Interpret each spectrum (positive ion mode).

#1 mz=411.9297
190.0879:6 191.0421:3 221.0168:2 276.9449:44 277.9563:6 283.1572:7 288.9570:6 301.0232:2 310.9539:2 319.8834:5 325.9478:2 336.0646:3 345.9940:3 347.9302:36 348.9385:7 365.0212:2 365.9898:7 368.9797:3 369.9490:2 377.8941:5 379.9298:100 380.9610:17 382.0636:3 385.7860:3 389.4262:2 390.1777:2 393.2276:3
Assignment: Reads as inorganic or metal-containing ion. Estimated probability 0.65. Eluted at 18.5 min.

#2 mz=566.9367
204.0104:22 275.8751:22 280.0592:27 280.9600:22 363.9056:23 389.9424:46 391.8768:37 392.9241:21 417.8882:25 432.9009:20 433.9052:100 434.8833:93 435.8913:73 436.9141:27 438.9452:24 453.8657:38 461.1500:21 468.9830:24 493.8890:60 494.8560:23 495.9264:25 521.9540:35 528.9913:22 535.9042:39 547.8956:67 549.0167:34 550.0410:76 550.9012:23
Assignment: Reads as inorganic or metal-containing ion. Estimated probability 0.65. Eluted at 1.2 min.

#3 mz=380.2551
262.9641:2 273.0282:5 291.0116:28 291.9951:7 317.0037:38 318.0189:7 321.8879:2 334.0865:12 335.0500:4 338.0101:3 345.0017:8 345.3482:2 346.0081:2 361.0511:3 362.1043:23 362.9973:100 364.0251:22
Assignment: Ion formula probably C20H34N3O4+. Much of the strong signal is not assigned to this ion. Eluted at 2.2 min.

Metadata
Source: Fungi
Instrument: amaZon X
Preparation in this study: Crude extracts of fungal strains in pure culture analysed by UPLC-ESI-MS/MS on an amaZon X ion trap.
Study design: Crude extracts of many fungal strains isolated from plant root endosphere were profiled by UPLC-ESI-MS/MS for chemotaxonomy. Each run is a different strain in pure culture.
Run details: material: crude extract of pure fungal culture; setting: root endosphere isolate; method: UPLC-ESI-MS/MS, amaZon X
Title: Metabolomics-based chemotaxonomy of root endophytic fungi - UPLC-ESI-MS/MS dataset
Tags: Endophytes, Fungi
